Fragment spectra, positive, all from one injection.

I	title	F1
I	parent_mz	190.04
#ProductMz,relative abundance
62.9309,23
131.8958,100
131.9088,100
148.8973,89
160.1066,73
Likely inorganic or metal-containing ion. A better scan would help confirm this. It comes off at 1047 s.

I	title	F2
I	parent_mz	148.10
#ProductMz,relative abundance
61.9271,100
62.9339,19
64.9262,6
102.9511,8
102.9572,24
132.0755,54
Likely inorganic or metal-containing ion. It comes off at 1050 s.

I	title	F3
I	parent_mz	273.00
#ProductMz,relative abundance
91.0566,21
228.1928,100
Likely inorganic or metal-containing ion. A better scan would help confirm this. It comes off at 1049 s.

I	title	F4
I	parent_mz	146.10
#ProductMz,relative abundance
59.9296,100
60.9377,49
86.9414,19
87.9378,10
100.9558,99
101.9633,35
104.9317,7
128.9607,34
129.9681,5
Likely inorganic or metal-containing ion. It comes off at 1047 s.

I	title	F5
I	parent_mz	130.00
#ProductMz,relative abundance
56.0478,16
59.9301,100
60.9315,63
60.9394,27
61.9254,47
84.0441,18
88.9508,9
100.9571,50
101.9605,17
Likely inorganic or metal-containing ion. It comes off at 1048 s.

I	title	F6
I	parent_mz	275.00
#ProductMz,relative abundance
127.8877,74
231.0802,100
Likely inorganic or metal-containing ion. A better scan would help confirm this. It comes off at 1049 s.

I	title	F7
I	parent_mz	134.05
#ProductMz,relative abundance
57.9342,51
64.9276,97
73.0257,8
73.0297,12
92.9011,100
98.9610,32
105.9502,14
Likely inorganic or metal-containing ion. It comes off at 1050 s.

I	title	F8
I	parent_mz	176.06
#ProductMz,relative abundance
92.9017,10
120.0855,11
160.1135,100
Likely inorganic or metal-containing ion. A better scan would help confirm this. It comes off at 1049 s.

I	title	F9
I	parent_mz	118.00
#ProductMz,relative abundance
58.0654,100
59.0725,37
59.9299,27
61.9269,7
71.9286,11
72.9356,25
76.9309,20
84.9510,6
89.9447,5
Likely inorganic or metal-containing ion. A better scan would help confirm this. It comes off at 1048 s.

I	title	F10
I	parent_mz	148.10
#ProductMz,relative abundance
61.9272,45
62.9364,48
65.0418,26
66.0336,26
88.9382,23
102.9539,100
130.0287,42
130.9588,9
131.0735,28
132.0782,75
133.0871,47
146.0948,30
Likely inorganic or metal-containing ion. A better scan would help confirm this. It comes off at 1047 s.

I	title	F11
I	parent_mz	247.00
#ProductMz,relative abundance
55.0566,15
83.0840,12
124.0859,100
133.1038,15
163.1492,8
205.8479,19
Likely inorganic or metal-containing ion. A better scan would help confirm this. It comes off at 1049 s.

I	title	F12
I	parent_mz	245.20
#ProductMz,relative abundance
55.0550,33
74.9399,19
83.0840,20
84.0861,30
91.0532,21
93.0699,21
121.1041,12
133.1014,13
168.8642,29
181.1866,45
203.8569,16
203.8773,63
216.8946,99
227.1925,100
Likely inorganic or metal-containing ion. A better scan would help confirm this. It comes off at 1049 s.

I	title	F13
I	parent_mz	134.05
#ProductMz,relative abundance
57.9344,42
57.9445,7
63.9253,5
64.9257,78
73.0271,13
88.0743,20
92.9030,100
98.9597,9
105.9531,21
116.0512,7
Likely inorganic or metal-containing ion. It comes off at 1047 s.

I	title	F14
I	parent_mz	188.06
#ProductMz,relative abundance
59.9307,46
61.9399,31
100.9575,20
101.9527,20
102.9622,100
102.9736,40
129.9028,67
Likely inorganic or metal-containing ion. A better scan would help confirm this. It comes off at 1049 s.

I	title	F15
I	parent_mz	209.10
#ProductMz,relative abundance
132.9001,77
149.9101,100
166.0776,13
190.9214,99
Likely inorganic or metal-containing ion. A better scan would help confirm this. It comes off at 1048 s.

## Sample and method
Organism or sample type: Mus musculus
MS platform: ABI Sciex 5600 TripleTOF
Preparation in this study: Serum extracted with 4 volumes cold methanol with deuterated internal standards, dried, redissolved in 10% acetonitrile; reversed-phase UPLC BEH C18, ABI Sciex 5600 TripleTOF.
Material: serum
Treatment: none (chow diet)
Genotype: Ahr heterozygous (Ahr+/-)
Sample: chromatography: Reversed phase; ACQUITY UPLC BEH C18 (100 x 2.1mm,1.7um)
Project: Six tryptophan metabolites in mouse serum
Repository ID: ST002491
